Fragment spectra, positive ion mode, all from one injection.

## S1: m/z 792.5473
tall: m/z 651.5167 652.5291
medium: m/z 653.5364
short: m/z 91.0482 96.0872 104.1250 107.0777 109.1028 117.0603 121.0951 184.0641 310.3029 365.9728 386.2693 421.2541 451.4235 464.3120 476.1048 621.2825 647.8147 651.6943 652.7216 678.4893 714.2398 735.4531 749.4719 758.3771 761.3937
Tentative composition C43H80NNaO8P+. Class: Glycerophospholipids. tR 19.6 min.

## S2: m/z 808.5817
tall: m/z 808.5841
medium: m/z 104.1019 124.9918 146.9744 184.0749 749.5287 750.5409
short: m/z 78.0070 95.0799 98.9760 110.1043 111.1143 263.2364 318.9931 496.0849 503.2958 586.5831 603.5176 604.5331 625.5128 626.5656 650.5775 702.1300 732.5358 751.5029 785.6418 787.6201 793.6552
The ion is C44H84NNaO8P+. Another ion of the same compound would help confirm this. tR 19.6 min.

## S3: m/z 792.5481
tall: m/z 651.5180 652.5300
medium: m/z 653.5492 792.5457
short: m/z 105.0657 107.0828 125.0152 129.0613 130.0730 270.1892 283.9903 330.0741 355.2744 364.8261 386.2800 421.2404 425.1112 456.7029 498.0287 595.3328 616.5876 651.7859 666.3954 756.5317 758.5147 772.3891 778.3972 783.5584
Tentative composition C43H80NNaO8P+. tR 19.9 min.

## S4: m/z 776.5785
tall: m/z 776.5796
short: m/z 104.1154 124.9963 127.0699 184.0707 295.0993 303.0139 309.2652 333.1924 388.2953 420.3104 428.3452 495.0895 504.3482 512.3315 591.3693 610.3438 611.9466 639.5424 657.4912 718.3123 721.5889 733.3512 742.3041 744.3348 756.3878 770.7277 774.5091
Tentatively the lipid PC 34:1;O (C42H82NO9P, [M+H]+). tR 20.5 min.

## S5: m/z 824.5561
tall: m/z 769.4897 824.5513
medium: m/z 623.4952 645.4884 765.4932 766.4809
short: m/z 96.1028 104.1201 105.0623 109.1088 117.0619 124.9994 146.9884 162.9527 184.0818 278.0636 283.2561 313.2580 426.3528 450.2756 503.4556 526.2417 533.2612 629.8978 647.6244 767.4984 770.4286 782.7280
Tentative composition C44H84KNO8P+. Another ion of the same compound would help confirm this. tR 20.7 min.

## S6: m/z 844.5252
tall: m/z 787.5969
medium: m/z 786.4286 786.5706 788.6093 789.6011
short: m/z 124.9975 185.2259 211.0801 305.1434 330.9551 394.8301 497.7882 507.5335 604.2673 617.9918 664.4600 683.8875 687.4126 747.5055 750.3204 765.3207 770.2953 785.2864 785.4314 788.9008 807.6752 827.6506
Tentative composition C46H80KNO8P+. Another ion of the same compound would help confirm this. Much of the strong signal is not assigned to this ion. tR 20.7 min.

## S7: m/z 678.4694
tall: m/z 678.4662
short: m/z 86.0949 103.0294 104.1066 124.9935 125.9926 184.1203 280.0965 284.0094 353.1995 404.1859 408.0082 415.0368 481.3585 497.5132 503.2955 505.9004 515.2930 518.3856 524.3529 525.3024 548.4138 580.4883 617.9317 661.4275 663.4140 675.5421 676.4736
Precursor loses H3PO4 to 580.4883. Small ions: 104.1066 C5H14NO+, 86.0949 C5H12N+. Often a marker: 104.1066 (choline), 86.0949 (leucine or isoleucine immonium); isomers are possible. tR 20.8 min.

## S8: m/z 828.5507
tall: m/z 769.4848 770.4717 [C42H70NNaO8P+ (C4H10 lost)]
medium: m/z 146.9800 [C2H5NaO4P+] 289.9836 392.3880 415.2467 478.3510 479.4958 551.3653 641.4688 646.4806 716.4403 771.4866 [C43H73NaO8P+ (C3H7N lost)] 779.3661 786.6060
short: m/z 325.1836 360.0511 548.2226 566.7787 602.2161 620.4210 625.4904 634.3381 647.4411 728.0263 770.6898 812.6393 825.5545
Tentative composition C46H80NNaO8P+. tR 20.8 min.

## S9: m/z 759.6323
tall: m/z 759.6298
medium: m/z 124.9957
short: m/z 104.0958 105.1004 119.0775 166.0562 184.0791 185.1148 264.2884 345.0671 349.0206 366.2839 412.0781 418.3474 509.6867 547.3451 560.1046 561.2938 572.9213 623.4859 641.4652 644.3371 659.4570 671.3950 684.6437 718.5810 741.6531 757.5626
Tentative composition C43H88N2O6P+. This scan alone may not settle the call. tR 21.4 min.

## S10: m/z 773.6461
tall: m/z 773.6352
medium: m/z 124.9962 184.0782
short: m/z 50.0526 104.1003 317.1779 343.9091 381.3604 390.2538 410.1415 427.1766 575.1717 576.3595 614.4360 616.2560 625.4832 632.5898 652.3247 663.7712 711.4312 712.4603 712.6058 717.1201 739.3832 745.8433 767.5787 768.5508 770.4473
Tentatively the lipid SM 39:1;O2 (C44H89N2O6P, [M+H]+). tR 21.4 min.

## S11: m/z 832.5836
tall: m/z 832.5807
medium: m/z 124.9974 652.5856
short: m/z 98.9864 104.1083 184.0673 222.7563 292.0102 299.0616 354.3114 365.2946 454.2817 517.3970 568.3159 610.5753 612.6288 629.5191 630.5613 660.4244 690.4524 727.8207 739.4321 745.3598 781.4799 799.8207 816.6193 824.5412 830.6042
Tentatively the lipid PC O-40:8;O (C48H82NO8P, [M+H]+). tR 21.4 min.

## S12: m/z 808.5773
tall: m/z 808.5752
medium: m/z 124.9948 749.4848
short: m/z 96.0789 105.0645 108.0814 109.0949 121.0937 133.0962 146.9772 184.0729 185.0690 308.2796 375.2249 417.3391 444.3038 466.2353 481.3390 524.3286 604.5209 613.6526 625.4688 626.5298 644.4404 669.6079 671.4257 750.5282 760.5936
Tentative composition C46H83NO8P+. This scan alone may not settle the call. tR 21.6 min.

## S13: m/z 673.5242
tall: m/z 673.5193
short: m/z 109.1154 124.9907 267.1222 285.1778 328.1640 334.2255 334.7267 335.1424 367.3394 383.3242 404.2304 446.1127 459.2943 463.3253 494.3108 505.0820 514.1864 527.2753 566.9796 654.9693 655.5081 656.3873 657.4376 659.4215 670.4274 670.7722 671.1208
Tentative composition C37H74N2O6P+. This scan alone may not settle the call. tR 21.7 min.

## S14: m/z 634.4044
tall: m/z 634.4037 [C32H61NO9P+ (precursor)]
short: m/z 97.0561 98.0541 98.9779 103.0229 124.9978 [C2H6O4P+] 184.0742 185.1196 279.1973 282.2715 283.1604 291.2048 [C15H32O3P+] 292.2172 308.2720 308.3761 319.1948 337.2166 [C23H29O2+] 395.2783 [C23H39O5+] 398.2748 482.3839 [C28H52NO5+] 492.3826 [C26H55NO5P+] 515.2691 528.3683 608.4566 631.6354 632.3561 632.6136 632.8259
Tentatively the lipid PS 26:0 (C32H62NO10P, [M+H-H2O]+). tR 22.2 min.

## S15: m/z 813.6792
tall: m/z 813.6729 [C47H94N2O6P+ (precursor)]
medium: m/z 124.9962 [C4HN2O3+] 184.0772
short: m/z 98.9782 104.0997 133.8213 182.9193 185.0685 264.2622 344.3149 [C20H42NO3+] 488.0528 559.2365 562.7312 587.4092 614.5809 [C41H76NO2+] 615.6687 695.2223 704.4952 741.4995 782.5692 782.7770 791.7532 796.6748 797.7047 797.8400 808.9720 810.5743 811.4482
Probably SM 42:2;O2, C47H93N2O6P, as [M+H]+. tR 22.5 min.

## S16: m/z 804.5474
tall: m/z 804.5410 [C44H80NNaO8P+ (precursor)]
short: m/z 94.0732 105.0733 119.0772 124.9987 146.9865 148.9837 191.8568 256.0336 265.2875 [C19H37+] 313.2739 [C19H37O3+] 387.2732 473.2987 489.2432 490.4628 529.2707 585.2367 599.4200 600.5258 611.2975 620.8421 621.4725 623.4671 745.4951 746.4658 [C40H70NNaO8P+ (C4H10 lost)] 747.4839 [C41H73NaO8P+ (C3H7N lost)] 782.5621 802.0389
Tentative composition C44H80NNaO8P+. This scan alone may not settle the call. tR 22.7 min.

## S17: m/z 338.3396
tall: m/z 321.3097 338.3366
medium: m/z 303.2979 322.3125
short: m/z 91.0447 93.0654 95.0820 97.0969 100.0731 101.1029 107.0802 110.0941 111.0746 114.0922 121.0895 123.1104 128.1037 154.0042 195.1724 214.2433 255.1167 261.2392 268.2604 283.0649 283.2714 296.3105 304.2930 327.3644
Small ions: 114.0922 C6H12NO+, 107.0802 C3H11N2O2+. tR 22.9 min.

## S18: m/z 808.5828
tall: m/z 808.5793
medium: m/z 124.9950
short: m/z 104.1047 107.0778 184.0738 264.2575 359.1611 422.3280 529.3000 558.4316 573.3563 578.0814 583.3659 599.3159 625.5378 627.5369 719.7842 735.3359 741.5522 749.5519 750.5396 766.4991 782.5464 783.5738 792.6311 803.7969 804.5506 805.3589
Tentative composition C46H83NO8P+. tR 23.0 min.

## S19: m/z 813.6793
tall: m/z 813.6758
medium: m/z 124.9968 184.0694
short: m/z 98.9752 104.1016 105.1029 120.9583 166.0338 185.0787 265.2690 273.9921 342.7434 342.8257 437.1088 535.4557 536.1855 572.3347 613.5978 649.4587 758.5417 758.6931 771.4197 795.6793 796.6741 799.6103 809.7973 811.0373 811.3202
The ion is C47H94N2O6P+. tR 23.1 min.

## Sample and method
Species: Homo sapiens
Instrument: micrOTOF-Q II
Preparation in this study: Venous blood extracted with acetonitrile-methanol (1:1); reverse phase C18 LC, electrospray positive mode on a micrOTOF-Q II.
Study design: Hospitalized patients with moderate or severe COVID-19 were enrolled in a randomized trial of chloroquine plus placebo versus chloroquine plus colchicine. Blood samples were profiled by LC-MS metabolomics to describe the clinical profile and systemic inflammation.
Sample metadata: clinical group: COVID-19 (SARS-CoV-2), hospitalized; extract: acetonitrile-methanol (1:1); method: reverse phase C18, ESI positive, micrOTOF-Q II; material: blood
Data set: Randomized clinical trial for the treatment of moderate to severe cases of the disease caused by the new coronavirus-2019 with chloroquine and placebo versus chloroquine and colchicine
Tags: SARS-CoV-2, Covid-19, chloroquine, colchicine, CoronaMassKB
